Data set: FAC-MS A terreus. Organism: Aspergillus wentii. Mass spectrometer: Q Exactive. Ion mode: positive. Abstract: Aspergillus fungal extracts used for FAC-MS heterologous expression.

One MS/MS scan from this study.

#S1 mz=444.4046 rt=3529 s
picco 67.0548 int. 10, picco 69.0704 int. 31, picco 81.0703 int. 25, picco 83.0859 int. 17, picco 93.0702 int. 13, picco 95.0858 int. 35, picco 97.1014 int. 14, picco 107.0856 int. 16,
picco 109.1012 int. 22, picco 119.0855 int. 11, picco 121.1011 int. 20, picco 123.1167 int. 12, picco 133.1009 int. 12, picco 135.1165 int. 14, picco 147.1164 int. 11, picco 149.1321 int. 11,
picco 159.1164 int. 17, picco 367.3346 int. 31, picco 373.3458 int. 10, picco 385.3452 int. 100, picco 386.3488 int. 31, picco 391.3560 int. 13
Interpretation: Small ions: 159.1164 C12H15+, 149.1321 C11H17+, 147.1164 C11H15+, 135.1165 C10H15+, 133.1009 C10H13+, 123.1167 C9H15+, 119.0855 C9H11+, 109.1012 C8H13+, 107.0856 C8H11+, 97.1014 C7H13+, 95.0858 C7H11+, 93.0702 C7H9+.
